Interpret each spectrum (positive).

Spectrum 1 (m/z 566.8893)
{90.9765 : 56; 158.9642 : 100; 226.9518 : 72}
Likely inorganic or metal-containing ion. Eluted at 44 s.

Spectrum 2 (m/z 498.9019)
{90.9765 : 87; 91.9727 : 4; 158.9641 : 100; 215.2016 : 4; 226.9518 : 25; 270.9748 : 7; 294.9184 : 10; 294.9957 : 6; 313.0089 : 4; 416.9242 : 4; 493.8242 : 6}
Likely salt cluster ion: C7H3O10F6Na6+. Eluted at 45 s.

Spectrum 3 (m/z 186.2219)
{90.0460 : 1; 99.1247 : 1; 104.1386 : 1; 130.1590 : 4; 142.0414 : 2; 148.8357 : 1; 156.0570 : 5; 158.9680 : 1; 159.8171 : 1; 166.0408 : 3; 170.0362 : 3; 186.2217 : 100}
Mass differences fit C4H8 to 130.1590. Composition C12H28N+; not identified further. Eluted at 9 s.

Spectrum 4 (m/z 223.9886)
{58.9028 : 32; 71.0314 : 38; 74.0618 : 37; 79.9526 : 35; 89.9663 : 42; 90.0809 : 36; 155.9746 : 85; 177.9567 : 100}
Likely inorganic or metal-containing ion. Eluted at 35 s.

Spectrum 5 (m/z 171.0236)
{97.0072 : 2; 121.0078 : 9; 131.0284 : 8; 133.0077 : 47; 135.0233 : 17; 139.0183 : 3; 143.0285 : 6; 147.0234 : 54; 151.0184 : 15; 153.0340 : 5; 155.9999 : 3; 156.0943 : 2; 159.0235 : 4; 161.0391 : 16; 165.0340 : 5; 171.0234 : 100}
Mass differences fit HF to 151.0184, CO to 143.0285. Eluted at 65 s.

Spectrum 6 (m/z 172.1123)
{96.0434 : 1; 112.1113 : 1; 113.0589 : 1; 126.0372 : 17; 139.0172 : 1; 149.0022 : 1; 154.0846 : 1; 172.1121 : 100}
Tentative composition C12H14N+. This scan alone may not settle the call. Eluted at 56 s.

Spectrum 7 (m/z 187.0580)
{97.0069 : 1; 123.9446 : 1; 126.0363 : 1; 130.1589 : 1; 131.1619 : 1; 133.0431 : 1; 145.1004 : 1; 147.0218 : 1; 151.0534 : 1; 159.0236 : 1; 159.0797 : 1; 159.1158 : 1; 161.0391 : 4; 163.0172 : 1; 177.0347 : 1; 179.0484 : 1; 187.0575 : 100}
Likely inorganic or metal-containing ion. This scan alone may not settle the call. Eluted at 73 s.

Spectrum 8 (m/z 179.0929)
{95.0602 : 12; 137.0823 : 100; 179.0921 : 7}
Mass differences fit C2H2O to 137.0823. C8H11N4O+; most likely C8H10N4O as [M+H]+. No structure assigned. Eluted at 25 s.

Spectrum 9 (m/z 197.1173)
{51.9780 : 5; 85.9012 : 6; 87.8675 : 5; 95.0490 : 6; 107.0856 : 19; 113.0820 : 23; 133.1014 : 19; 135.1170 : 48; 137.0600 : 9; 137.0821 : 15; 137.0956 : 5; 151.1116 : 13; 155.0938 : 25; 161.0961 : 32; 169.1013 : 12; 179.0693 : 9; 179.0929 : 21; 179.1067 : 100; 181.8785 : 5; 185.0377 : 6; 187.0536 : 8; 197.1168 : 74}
Mass differences fit H2O to 179.1067, 2 H2O to 161.0961, CH2O2 to 151.1116, CH2O2 + H2O to 133.1014. Tentatively Loliolide, CC1(C)CC(O)CC2(C)OC(=O)C=C12 or a related isomer (C11H16O3, [M+H]+). Eluted at 15 s.
Ranked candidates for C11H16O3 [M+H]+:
  Loliolide, CC1(C)CC(O)CC2(C)OC(=O)C=C12: 0.41
  not listed: 0.59

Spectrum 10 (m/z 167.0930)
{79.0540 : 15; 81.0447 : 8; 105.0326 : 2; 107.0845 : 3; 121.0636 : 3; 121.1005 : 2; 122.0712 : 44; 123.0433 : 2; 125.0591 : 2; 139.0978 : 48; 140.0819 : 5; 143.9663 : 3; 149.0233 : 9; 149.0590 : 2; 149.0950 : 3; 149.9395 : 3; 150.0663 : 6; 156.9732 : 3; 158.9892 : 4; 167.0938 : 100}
Mass differences fit NH3 to 150.0663, CO to 139.0978, CH3NO to 122.0712. C7H11N4O+; most likely C7H10N4O as [M+H]+. No structure assigned. Likely class: Diazines. Eluted at 38 s.
Ranked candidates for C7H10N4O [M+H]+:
  4-amino-5-formamidomethyl-2-methylpyrimidine, Cc1ncc(CNC=O)c(N)n1: 0.48
  not listed: 0.52

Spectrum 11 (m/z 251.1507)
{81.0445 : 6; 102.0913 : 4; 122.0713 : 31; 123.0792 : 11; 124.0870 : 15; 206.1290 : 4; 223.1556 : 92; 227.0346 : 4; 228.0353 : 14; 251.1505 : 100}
Mass differences fit CO to 223.1556. Tentative composition C12H19N4O2+. Likely class: Diazines. This scan alone may not settle the call. Eluted at 70 s.
Ranked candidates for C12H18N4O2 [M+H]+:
  CC(=CCCO)N(C=O)Cc1cnc(C)nc1N: 0.12
  CCC(=O)C(C)N(C=O)Cc1cnc(C)nc1N (in silico): 0.06
  not listed: 0.82

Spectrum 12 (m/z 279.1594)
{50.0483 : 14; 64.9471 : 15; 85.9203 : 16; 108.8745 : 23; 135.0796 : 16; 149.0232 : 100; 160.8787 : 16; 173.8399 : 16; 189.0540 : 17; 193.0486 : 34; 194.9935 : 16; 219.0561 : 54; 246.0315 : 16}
C16H23O4+; most likely C16H22O4 as [M+H]+. No structure assigned. Eluted at 3 s.

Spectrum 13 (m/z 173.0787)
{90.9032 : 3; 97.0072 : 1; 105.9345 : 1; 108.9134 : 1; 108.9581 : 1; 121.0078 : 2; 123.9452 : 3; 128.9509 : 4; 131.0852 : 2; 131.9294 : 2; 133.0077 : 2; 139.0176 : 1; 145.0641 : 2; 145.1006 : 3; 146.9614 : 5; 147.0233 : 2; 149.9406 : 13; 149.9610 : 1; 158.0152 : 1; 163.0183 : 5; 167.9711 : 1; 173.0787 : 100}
Likely inorganic or metal-containing ion. Eluted at 67 s.

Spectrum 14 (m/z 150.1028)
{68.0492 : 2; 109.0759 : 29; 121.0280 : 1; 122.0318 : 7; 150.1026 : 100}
Composition C8H12N3+; not identified further. This scan alone may not settle the call. Eluted at 6 s.

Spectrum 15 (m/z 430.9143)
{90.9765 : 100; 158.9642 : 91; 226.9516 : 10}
Likely salt cluster ion: C6H6O12Na7+. Eluted at 44 s.

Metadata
Source given for the study: environmental samples
Mass spectrometer: Q Exactive
Study design: Marine mesocosm experiment with a phytoplankton bloom, sampling dissolved organic matter, total organic matter, sea surface microlayer and filters over about six weeks. Runs are dated daily, so the design is a time course across sample types.
Preparation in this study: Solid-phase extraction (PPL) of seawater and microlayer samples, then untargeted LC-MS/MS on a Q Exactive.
Extract: solid-phase extraction (PPL)
Material: filter
Setting: seaspray mesocosm
Project: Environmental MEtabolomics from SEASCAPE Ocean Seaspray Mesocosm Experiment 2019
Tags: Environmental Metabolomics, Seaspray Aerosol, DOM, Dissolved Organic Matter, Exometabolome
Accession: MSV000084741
